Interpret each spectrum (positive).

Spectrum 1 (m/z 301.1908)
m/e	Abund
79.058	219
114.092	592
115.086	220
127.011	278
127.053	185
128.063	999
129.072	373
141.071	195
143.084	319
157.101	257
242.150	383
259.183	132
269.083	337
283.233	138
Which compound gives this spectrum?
By mass alone: 115.086 C5H11N2O+. Observed at 301 s.

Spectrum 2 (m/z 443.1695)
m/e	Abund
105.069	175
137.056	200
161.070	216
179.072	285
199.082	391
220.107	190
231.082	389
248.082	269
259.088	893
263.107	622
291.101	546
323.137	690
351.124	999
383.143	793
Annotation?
The ion is C24H27O8+. This ion alone may not settle the call. Observed at 301 s.

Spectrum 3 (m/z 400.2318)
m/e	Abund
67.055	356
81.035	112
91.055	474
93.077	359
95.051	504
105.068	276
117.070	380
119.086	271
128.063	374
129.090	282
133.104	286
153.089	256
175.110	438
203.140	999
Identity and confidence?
By mass alone: 119.086 C9H11+, 117.070 C9H9+, 91.055 C7H7+, 67.055 C5H7+. Observed at 301 s.

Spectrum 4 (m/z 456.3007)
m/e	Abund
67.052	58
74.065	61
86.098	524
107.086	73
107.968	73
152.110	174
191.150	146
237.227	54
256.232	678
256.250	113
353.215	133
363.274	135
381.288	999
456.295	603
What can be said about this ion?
By mass alone: 107.086 C8H11+, 86.098 C5H12N+. Observed at 306 s.

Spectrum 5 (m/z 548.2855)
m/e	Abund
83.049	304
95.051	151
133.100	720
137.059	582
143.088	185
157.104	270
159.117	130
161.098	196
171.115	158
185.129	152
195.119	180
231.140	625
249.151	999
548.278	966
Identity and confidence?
No annotation. Observed at 308 s.

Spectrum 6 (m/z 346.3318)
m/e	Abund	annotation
69.072	16
88.073	40
95.088	19
102.092	29	C5H12NO+
131.087	22
180.139	38
328.321	311	C20H42NO2+ (loss of H2O)
346.332	999	precursor
Annotation?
Ion formula probably C20H44NO3+. Observed at 316 s.

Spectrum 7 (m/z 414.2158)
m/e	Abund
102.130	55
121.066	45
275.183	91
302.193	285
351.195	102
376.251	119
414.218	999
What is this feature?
The ion is C21H33KN3O3+. This ion alone may not settle the call. Observed at 324 s.

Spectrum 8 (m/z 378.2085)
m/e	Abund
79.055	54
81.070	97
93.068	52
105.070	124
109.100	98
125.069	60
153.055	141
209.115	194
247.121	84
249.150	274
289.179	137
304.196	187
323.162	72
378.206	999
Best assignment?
By mass alone: 81.070 C6H9+, 79.055 C6H7+. Observed at 327 s.

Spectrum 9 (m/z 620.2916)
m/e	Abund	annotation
69.036	414
155.070	999	C8H11O3+
173.084	89
199.073	75
241.106	579	C12H17O5+
259.119	269	C12H19O6+
327.145	145	C16H23O7+
345.154	322	C16H25O8+
413.178	82	C20H29O9+
431.181	333
499.213	90
603.271	490	C28H43O14+ (loss of NH3)
603.297	100
620.291	939	precursor
Best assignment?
Ion formula probably C28H46NO14+. Observed at 339 s.

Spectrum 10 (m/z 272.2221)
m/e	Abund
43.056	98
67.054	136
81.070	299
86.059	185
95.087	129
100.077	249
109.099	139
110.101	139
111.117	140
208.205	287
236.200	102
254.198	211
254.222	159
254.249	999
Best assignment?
The ion is C15H30NO3+. Observed at 347 s.

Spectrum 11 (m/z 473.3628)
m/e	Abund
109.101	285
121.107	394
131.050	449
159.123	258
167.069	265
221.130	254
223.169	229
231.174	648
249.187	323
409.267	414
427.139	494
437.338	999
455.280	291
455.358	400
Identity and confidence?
Ion formula probably C30H49O4+. Observed at 350 s.

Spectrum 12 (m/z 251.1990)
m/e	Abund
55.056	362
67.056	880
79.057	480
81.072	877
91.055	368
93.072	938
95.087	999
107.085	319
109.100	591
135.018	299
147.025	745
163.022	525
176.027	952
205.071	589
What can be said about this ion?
The ion is C16H27O2+. A better scan would help confirm this. Some main peaks are unassigned, so the spectrum may be mixed. Observed at 351 s.

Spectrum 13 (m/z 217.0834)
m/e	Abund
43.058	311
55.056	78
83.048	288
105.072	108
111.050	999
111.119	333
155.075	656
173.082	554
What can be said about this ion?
The ion is C11H14NaO3+. A better scan would help confirm this. Some main peaks are unassigned, so the spectrum may be mixed. Observed at 354 s.

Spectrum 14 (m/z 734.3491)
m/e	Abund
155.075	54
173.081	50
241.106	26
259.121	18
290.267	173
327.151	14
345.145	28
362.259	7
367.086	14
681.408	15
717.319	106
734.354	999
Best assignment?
Precursor loses NH3 to 717.319. Ranked ion formulas (unconfirmed): C40H52N3O8S+, score 0.14; C39H51F3NO9+, score 0.10; C42H50F2NO8+, score 0.09. Observed at 357 s.

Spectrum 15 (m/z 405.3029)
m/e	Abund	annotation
81.071	235	C6H9+
91.060	200
93.075	252
97.102	232	C7H13+
105.072	322	C8H9+
107.087	704	C8H11+
111.117	496	C8H15+
121.101	230	C9H13+
133.065	181	C9H9O+
135.080	486	C9H11O+
181.157	211	C12H21O+
217.193	231	C16H25+
253.218	999	C16H29O2+
333.286	430
Annotation?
Ion formula probably C25H41O4+. The call may need more than this one scan. Observed at 362 s.

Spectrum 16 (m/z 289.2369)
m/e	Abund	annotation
55.056	448
57.073	485
69.072	999	C5H9+
81.072	954
83.085	692	C6H11+
93.072	557
95.086	753	C7H11+
97.101	568	C7H13+
99.081	430	C6H11O+
135.118	487	C10H15+
147.117	493	C11H15+
161.133	417
217.193	737	C16H25+ (loss of H8O4)
253.216	585	C16H29O2+ (loss of 2 H2O)
Annotation?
Likely formula C16H32O4 ([M+H]+, ion C16H33O4+). Likely class: Fatty Acyls. Observed at 363 s.
Structure candidates for C16H32O4 [M+H]+, most likely first: 10,16-dihydroxyhexadecanoic acid, O=C(O)CCCCCCCCC(O)CCCCCCO 0.13; 9,16-dihydroxy-palmitic acid, O=C(O)CCCCCCCC(O)CCCCCCCO 0.05; 11,16-dihydroxyhexadecanoic acid, O=C(O)CCCCCCCCCC(O)CCCCCO 0.03; not listed 0.79

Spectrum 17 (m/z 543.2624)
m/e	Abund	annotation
85.066	121	C5H9O+
105.067	169
137.064	250
143.052	118
203.069	445	C12H11O3+
215.072	600	C13H11O3+
215.084	289
279.107	440	C11H19O8+
284.189	111
307.105	547	C12H19O9+
339.112	999
357.135	621	C20H21O6+
441.193	689	C25H29O7+
543.258	345	precursor
Identity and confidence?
Ion formula probably C30H39O9+. A better scan would help confirm this. Observed at 369 s.

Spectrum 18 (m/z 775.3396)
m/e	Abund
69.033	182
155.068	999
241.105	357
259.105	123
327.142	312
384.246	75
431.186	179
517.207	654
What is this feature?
Ion formula probably C36H55O18+. This ion alone may not settle the call. Observed at 370 s.

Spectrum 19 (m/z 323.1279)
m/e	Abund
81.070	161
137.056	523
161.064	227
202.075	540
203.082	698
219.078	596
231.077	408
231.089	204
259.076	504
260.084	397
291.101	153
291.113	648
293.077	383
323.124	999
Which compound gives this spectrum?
Precursor loses CH4O to 291.101. Observed at 371 s.

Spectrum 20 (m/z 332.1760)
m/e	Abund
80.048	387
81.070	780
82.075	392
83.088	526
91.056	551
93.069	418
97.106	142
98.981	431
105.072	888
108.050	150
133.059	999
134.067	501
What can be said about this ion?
Ion formula probably C19H24NO4+. The selected precursor is its M+2 isotope peak. Observed at 373 s.

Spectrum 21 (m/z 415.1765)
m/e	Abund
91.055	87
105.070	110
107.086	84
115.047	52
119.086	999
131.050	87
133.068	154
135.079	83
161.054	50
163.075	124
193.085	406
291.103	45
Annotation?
By mass alone: 119.086 C9H11+, 107.086 C8H11+, 105.070 C8H9+, 91.055 C7H7+. Observed at 374 s.

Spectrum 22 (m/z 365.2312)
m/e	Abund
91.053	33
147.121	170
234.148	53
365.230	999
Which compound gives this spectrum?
Ion formula probably C19H34NaO5+. This ion alone may not settle the call. Observed at 378 s.

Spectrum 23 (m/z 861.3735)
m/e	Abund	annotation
69.036	265
155.070	999	C8H11O3+
241.106	474	C12H17O5+
327.146	421	C16H23O7+
345.157	293	C16H25O8+
413.182	258	C20H29O9+
431.190	221
431.202	164	C31H27O2+
499.224	361
517.239	235	C28H37O9+
585.246	117	C24H41O16+
603.266	278	C28H43O14+
671.285	205
861.377	795	precursor
Identity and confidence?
Ion formula probably C40H61O20+. Observed at 378 s.
Structure candidates, most likely first: CC(O)CC(=O)OC(C)CC(=O)OC(C)CC(=O)OC(C)CC(=O)OC(C)CC(=O)OC(C)CC(=O)OC(C)CC(=O)OC(C)CC(=O)OC(C)CC(=O)OC(C)CC(=O)O as [M+H-H2O]+ 0.10; CC1CC(=O)OC(C)CC(=O)OC(C)CC(=O)OC(C)CC(=O)OC(C)CC(=O)OC(C)CC(=O)OC(C)CC(=O)OC(C)CC(=O)OC(C)CC(=O)OC(C)CC(=O)O1 as [M+H]+ (in silico) 0.09; not listed 0.81

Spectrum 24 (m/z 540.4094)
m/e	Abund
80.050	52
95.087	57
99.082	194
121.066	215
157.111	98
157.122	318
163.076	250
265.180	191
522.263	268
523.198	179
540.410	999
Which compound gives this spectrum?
By mass alone: 99.082 C6H11O+, 80.050 C5H6N+. Observed at 383 s.

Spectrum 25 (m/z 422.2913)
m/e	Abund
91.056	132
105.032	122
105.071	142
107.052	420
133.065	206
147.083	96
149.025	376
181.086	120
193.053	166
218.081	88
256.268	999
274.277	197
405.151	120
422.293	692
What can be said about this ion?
By mass alone: 105.071 C8H9+. Observed at 384 s.

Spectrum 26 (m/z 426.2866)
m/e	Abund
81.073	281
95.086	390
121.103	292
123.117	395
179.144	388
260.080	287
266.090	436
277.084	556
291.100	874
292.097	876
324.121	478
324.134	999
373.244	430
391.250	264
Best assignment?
Precursor loses H2O + NH3 to 391.250. By mass alone: 95.086 C7H11+. Observed at 386 s.

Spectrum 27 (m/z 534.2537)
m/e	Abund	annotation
69.035	956	C4H5O+
70.043	87
155.071	999	C8H11O3+
173.091	273
241.108	363	C12H17O5+
277.141	303
327.144	376	C16H23O7+
345.151	145
413.165	158	C16H29O12+
463.278	224
499.294	174
499.327	116
517.224	473	C24H37O12+ (loss of NH3)
517.255	177
What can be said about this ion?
Likely formula C24H36O12 ([M+NH4]+, ion C24H40NO12+). Observed at 395 s.
Structure candidates for C24H36O12 [M+NH4]+, most likely first: CC1CC(=O)OC(C)CC(=O)OC(C)CC(=O)OC(C)CC(=O)OC(C)CC(=O)OC(C)CC(=O)O1 0.53; not listed 0.47

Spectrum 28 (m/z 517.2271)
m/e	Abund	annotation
69.035	999
70.038	66
155.070	931	C8H11O3+
159.081	66	C11H11O+
241.101	245	C19H13+
259.116	169	C12H19O6+
471.311	114
481.332	115
What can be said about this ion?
Likely formula C24H36O12 ([M+H]+, ion C24H37O12+). Observed at 395 s.
Structure candidates, most likely first: CC1CC(=O)OC(C)CC(=O)OC(C)CC(=O)OC(C)CC(=O)OC(C)CC(=O)OC(C)CC(=O)O1 as [M+H]+ 0.49; CC(O)CC(=O)OC(C)CC(=O)OC(C)CC(=O)OC(C)CC(=O)OC(C)CC(=O)OC(C)CC(=O)O as [M+H-H2O]+ 0.13; CCC1OC(=O)C(CC)OC(=O)C(CC)OC(=O)C(CC)OC(=O)C(CC)OC(=O)C(CC)OC1=O as [M+H]+ 0.03; not listed 0.35

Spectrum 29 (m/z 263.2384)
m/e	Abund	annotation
55.053	159	C4H7+
81.072	212	C6H9+
91.055	388	C7H7+
93.068	248
95.084	999	C7H11+
105.068	241
107.080	133
109.102	90	C8H13+
119.088	187
121.101	330	C9H13+
245.228	268	C18H29+ (loss of H2O)
Which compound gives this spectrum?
Ion formula probably C18H31O+. Observed at 400 s.

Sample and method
Source given for the study: unidentified soil organisms
MS platform: TripleTOF 5600
Method: positive mode, TripleTOF 5600
Material: soil
Title: Nitrogen deposition soil samples
Tags: untargeted soil metabolomics
